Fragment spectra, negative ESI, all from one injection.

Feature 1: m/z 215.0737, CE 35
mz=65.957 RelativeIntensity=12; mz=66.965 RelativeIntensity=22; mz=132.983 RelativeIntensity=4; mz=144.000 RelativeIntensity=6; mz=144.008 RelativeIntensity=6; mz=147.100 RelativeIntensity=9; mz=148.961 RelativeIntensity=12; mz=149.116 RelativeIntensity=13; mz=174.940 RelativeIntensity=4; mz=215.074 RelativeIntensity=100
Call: No confident formula. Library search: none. Observed at 532 s.

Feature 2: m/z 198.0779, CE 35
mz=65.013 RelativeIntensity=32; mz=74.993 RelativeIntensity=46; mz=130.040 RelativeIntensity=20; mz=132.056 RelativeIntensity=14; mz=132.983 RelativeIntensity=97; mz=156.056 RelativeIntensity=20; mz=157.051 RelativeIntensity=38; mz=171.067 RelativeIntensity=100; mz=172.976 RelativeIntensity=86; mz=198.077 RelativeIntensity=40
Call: No confident formula. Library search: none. Observed at 533 s.

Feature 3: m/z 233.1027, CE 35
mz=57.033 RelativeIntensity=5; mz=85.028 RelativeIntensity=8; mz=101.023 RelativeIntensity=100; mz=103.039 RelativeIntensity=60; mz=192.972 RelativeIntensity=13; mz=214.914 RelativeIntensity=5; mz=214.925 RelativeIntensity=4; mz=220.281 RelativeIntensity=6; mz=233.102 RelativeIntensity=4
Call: Ranked ion formulas (unconfirmed): C10H17O6- 0.69. Top candidate: [M-H]- of C10H18O6. If C10H17O6-: main product ions: 103.039 C4H7O3-, 101.023 C4H5O3-, 85.028 C4H5O2-, 57.033 C3H5O-. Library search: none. Observed at 533 s.

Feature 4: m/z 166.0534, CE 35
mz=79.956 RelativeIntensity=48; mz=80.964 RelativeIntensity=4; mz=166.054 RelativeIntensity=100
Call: Likely inorganic or metal-containing ion. Confidence 0.80. Observed at 533 s.

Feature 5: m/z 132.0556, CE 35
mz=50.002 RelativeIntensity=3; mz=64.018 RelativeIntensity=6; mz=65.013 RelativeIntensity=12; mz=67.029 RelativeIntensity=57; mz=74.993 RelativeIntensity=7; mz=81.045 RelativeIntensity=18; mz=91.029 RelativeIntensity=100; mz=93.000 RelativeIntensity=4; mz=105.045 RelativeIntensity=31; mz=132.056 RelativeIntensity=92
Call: Ion formula probably C7H6N3-. This spectrum alone may not be enough to confirm it. Confidence 0.69. Observed at 534 s.
Peak formulas, by exact mass: 132.056: C7H6N3- precursor | 105.045: C6H5N2- loss of HCN | 91.029: C5H3N2- loss of C2H3N | 67.029: C3H3N2- loss of C4H3N | 65.013: C3HN2- loss of C4H5N | 64.018: C4H2N- loss of C3H4N2

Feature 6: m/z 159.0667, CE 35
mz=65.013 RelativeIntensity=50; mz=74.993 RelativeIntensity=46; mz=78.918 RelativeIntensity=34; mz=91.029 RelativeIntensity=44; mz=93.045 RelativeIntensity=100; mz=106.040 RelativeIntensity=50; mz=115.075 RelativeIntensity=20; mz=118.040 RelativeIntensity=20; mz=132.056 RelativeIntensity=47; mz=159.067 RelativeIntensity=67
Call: Ion formula probably C8H7N4-. This spectrum alone may not be enough to confirm it. Confidence 0.80. Observed at 535 s.
Peak formulas, by exact mass: 159.067: C8H7N4- precursor | 132.056: C7H6N3- loss of HCN | 118.040: C6H4N3- loss of C2H3N | 106.040: C5H4N3- loss of C3H3N | 93.045: C5H5N2- loss of C3H2N2 | 91.029: C5H3N2- loss of C3H4N2 | 65.013: C3HN2- loss of C5H6N2

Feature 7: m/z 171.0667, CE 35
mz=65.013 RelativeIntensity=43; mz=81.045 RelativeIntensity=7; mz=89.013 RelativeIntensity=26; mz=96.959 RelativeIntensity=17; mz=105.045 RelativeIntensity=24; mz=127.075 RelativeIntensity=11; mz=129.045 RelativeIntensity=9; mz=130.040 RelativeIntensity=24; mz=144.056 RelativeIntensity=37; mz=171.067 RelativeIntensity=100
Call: Ion formula probably C9H7N4-. This ion alone may not settle the call. Confidence 0.57. Observed at 536 s.
Peak formulas, by exact mass: 171.067: C9H7N4- precursor | 144.056: C8H6N3- loss of HCN | 130.040: C7H4N3- loss of C2H3N | 129.045: C8H5N2- loss of CH2N2 | 105.045: C6H5N2- loss of C3H2N2 | 65.013: C3HN2-

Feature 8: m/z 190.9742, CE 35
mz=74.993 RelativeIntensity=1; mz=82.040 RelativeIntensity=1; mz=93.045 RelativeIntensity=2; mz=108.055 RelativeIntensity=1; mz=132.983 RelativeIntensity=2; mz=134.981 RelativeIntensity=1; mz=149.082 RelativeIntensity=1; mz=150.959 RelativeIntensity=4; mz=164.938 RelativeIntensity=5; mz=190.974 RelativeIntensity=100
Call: Likely inorganic or metal-containing ion. This scan alone may not settle the call. Confidence 0.78. Observed at 536 s.

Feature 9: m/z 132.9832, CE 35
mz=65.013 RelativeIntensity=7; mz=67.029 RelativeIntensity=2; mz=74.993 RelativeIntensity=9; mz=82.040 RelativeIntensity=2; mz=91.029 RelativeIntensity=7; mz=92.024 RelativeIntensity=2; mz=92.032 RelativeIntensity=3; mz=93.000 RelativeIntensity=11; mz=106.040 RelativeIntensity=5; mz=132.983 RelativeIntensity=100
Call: No confident formula. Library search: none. Observed at 539 s.

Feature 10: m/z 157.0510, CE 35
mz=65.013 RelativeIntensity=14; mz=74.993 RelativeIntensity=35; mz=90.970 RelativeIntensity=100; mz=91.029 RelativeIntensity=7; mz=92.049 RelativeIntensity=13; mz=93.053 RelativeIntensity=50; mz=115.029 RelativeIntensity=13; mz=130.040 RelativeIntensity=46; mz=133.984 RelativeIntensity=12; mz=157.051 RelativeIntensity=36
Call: Precursor loses HCN to 130.040. Fragments with one fitting formula: 92.049 C6H6N-. No confident formula. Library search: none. The spectrum may be mixed. Observed at 539 s.

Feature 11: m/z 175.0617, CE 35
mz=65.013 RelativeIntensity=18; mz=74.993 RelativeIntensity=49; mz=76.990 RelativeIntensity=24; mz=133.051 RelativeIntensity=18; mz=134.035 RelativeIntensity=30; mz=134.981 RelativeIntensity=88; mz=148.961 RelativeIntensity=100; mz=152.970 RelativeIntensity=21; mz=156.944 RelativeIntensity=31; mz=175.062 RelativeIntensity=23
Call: Precursor loses C2H2O to 133.051. No confident formula. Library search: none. Observed at 539 s.

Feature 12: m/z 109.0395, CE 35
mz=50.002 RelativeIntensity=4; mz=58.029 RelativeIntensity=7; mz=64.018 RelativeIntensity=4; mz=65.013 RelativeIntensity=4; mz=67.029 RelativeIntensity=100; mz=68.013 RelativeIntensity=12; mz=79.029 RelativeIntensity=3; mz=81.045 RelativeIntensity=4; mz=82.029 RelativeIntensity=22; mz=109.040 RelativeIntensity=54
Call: Precursor loses HCN to 82.029, C2H2O to 67.029. Fragments with one fitting formula: 82.029 C4H4NO-, 68.013 C3H2NO-, 67.029 C3H3N2-. No confident formula. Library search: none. Observed at 539 s.

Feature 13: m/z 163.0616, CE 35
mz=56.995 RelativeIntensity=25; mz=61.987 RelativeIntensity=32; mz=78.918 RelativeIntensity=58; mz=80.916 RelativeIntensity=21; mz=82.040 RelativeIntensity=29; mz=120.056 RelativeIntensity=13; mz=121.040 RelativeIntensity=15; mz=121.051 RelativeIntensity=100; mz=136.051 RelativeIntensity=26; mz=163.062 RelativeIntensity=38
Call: Ion formula probably C7H7N4O-. This spectrum alone may not be enough to confirm it. Confidence 0.79. Observed at 540 s.
Peak formulas, by exact mass: 163.062: C7H7N4O- precursor | 136.051: C6H6N3O- loss of HCN | 121.051: C5H5N4- loss of C2H2O | 121.040: C6H5N2O- loss of CH2N2 | 120.056: C6H6N3- loss of HNCO | 82.040: C3H4N3- loss of C4H3NO

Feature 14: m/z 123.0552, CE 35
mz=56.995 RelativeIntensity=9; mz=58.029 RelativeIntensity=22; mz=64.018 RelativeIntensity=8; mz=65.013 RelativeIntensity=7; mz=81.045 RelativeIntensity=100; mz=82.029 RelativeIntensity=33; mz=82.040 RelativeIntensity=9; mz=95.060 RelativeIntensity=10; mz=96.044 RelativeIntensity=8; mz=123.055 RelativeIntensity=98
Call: Precursor loses C2H2O to 81.045. Fragments with one fitting formula: 95.060 C5H7N2-, 82.029 C4H4NO-, 81.045 C4H5N2-. No confident formula. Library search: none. Observed at 541 s.

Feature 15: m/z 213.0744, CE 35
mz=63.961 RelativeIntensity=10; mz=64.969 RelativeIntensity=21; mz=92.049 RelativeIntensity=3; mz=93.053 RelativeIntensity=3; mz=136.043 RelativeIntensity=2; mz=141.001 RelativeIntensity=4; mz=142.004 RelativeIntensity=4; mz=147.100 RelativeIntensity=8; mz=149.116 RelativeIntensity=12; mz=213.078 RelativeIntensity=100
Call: Fragments with one fitting formula: 92.049 C6H6N-. No confident formula. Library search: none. The spectrum may be mixed. Observed at 542 s.

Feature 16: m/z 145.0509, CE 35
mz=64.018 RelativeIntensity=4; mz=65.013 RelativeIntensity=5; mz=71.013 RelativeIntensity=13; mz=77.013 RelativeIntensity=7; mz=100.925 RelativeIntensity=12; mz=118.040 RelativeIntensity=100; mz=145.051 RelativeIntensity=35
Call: Ion formula probably C7H5N4-. Confidence 0.81. Observed at 543 s.
Peak formulas, by exact mass: 145.051: C7H5N4- precursor | 118.040: C6H4N3- loss of HCN | 77.013: C4HN2- loss of C3H4N2 | 65.013: C3HN2- loss of C4H4N2

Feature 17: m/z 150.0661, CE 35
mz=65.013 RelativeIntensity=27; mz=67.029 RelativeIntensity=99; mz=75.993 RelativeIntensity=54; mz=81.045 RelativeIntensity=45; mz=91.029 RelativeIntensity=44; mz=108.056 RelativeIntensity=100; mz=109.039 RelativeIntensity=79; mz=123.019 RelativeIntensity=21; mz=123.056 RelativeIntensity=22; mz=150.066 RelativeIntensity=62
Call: Ion formula probably C7H8N3O-. This scan alone may not settle the call. Confidence 0.73. Observed at 544 s.
Peak formulas, by exact mass: 150.066: C7H8N3O- precursor | 123.056: C6H7N2O- loss of HCN | 109.039: C5H5N2O- loss of C2H3N | 108.056: C5H6N3- loss of C2H2O | 91.029: C5H3N2- loss of C2H5NO | 81.045: C4H5N2- loss of C3H3NO | 67.029: C3H3N2- loss of C4H5NO | 65.013: C3HN2- loss of C4H7NO

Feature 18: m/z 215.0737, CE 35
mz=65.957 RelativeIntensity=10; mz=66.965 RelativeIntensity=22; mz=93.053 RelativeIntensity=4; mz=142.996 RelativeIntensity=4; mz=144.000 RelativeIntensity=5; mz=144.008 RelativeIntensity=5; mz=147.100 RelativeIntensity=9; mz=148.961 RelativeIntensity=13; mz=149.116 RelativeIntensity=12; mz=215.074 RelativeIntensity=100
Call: No confident formula. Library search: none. Observed at 544 s.

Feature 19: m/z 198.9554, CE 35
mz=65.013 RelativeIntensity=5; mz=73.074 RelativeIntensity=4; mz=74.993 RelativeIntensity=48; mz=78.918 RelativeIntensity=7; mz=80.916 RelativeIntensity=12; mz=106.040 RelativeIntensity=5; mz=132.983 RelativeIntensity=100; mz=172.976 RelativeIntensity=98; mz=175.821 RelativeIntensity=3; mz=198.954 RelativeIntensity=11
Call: Likely inorganic or metal-containing ion. Confidence 0.80. Observed at 546 s.

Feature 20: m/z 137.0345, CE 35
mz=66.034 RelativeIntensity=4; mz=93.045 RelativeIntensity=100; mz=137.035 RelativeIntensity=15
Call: Ion formula probably C6H5N2O2-. Confidence 0.52. Observed at 546 s.
Peak formulas, by exact mass: 137.035: C6H5N2O2- precursor | 93.045: C5H5N2- loss of CO2 | 66.034: C4H4N- loss of C2HNO2

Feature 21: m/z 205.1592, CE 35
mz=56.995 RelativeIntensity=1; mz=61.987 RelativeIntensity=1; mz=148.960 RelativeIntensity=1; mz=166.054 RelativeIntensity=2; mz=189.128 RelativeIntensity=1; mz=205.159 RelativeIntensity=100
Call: Ion formula probably C14H21O-. Observed at 547 s.

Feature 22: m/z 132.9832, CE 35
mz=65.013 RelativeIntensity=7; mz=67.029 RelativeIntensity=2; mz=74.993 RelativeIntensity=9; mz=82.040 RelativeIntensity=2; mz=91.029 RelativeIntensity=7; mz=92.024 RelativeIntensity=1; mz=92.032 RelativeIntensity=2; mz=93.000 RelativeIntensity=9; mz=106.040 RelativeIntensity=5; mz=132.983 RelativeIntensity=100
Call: No confident formula. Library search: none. Observed at 550 s.

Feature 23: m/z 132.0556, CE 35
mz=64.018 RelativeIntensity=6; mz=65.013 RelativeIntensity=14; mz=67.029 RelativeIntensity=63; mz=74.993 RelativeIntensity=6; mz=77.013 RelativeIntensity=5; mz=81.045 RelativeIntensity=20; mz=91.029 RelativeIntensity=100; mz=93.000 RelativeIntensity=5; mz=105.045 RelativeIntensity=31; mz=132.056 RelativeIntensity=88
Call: Ion formula probably C7H6N3-. This ion alone may not settle the call. Confidence 0.51. Observed at 550 s.
Peak formulas, by exact mass: 132.056: C7H6N3- precursor | 105.045: C6H5N2- loss of HCN | 91.029: C5H3N2- loss of C2H3N | 77.013: C4HN2- loss of C3H5N | 67.029: C3H3N2- loss of C4H3N | 65.013: C3HN2- loss of C4H5N | 64.018: C4H2N- loss of C3H4N2

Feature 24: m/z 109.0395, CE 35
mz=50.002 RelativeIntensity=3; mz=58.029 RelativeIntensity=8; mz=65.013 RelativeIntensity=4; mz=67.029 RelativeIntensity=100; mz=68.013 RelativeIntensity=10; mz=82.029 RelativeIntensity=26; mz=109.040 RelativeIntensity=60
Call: Precursor loses HCN to 82.029, C2H2O to 67.029. Fragments with one fitting formula: 82.029 C4H4NO-, 68.013 C3H2NO-, 67.029 C3H3N2-. No confident formula. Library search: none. Observed at 550 s.

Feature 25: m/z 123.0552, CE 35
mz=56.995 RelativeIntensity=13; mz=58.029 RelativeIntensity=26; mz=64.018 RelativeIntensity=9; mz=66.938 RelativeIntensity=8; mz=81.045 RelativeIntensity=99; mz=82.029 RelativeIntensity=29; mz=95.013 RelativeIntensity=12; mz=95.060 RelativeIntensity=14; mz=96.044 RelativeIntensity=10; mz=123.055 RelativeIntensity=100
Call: Precursor loses CO to 95.060, C2H2O to 81.045. Fragments with one fitting formula: 95.060 C5H7N2-, 82.029 C4H4NO-, 81.045 C4H5N2-. No confident formula. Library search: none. Observed at 552 s.

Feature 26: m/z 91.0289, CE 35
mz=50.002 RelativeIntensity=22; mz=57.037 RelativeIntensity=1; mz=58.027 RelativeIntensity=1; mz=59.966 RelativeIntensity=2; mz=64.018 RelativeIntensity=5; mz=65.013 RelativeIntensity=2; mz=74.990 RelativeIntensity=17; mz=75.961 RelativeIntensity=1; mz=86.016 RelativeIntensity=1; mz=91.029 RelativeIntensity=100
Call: Fragments with one fitting formula: 64.018 C4H2N-. No confident formula. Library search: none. The spectrum may be mixed. Observed at 553 s.

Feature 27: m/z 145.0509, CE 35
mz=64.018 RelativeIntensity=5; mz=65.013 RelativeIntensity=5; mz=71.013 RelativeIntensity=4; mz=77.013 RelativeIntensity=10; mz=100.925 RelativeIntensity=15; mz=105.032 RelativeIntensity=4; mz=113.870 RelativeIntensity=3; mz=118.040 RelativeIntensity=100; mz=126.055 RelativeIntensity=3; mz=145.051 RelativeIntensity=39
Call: Ion C7H5N4-, likely [M-H]- of C7H6N4; structure open. Confidence 0.79. Observed at 554 s.
Peak formulas, by exact mass: 145.051: C7H5N4- precursor | 118.040: C6H4N3- loss of HCN | 77.013: C4HN2- loss of C3H4N2 | 65.013: C3HN2- loss of C4H4N2 | 64.018: C4H2N- loss of C3H3N3

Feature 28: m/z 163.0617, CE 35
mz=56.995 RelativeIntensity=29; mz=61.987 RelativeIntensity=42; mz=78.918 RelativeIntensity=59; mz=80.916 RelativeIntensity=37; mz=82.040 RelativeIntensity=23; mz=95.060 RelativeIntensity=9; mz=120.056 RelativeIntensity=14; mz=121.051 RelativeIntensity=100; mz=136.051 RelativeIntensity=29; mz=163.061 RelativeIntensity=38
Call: Ion formula probably C7H7N4O-. This spectrum alone may not be enough to confirm it. Observed at 557 s.

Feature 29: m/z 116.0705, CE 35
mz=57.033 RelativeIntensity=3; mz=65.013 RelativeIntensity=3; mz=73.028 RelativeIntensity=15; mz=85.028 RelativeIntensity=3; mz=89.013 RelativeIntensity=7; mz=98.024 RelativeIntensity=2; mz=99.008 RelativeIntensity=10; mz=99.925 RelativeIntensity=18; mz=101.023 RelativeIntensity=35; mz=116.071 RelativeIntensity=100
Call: Ion formula probably C5H10NO2-. Observed at 558 s.

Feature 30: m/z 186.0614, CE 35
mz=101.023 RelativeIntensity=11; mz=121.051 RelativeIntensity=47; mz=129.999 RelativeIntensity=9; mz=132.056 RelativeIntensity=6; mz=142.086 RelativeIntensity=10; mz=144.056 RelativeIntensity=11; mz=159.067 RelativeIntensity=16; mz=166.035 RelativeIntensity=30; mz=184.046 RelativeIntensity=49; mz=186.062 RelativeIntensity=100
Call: Precursor loses C4H8 to 129.999. No confident formula. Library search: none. Observed at 559 s.

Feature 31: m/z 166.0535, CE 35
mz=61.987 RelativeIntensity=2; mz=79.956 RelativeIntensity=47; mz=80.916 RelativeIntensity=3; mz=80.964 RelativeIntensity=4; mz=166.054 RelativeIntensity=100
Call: Likely inorganic or metal-containing ion. Confidence 0.80. Observed at 561 s.

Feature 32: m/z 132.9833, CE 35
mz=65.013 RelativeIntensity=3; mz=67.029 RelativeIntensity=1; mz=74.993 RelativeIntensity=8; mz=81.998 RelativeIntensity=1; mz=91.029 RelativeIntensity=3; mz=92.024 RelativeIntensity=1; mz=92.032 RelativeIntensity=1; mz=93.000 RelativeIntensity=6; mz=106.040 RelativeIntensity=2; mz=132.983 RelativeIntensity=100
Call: No confident formula. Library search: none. Observed at 562 s.

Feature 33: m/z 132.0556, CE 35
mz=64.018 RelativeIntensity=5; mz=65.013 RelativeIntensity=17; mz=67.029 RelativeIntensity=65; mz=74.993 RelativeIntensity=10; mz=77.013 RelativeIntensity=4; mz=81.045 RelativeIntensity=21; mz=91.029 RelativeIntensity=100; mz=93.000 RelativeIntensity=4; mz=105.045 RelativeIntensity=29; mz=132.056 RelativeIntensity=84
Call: Ion formula probably C7H6N3-. This spectrum alone may not be enough to confirm it. Confidence 0.67. Observed at 562 s.
Peak formulas, by exact mass: 132.056: C7H6N3- precursor | 105.045: C6H5N2- loss of HCN | 91.029: C5H3N2- loss of C2H3N | 77.013: C4HN2- loss of C3H5N | 67.029: C3H3N2- loss of C4H3N | 65.013: C3HN2- loss of C4H5N | 64.018: C4H2N- loss of C3H4N2

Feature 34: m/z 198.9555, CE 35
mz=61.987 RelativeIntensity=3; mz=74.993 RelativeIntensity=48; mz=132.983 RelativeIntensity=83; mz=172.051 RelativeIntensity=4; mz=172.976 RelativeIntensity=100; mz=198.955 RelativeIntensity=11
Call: Likely inorganic or metal-containing ion. Confidence 0.80. Observed at 565 s.

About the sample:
Instrument: Q Exactive
Preparation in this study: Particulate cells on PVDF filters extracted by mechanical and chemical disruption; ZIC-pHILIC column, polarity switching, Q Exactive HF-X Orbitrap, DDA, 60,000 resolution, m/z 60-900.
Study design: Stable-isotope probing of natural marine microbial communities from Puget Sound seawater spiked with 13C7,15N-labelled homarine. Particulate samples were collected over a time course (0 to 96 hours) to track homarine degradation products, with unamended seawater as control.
Material: standard mix of compounds in water
Run type: standard
Method: HILIC negative mode DDA
Run details: chromatography: HILIC; SeQuant ZIC- pHILIC (150 x 2.1mm,5um)
Data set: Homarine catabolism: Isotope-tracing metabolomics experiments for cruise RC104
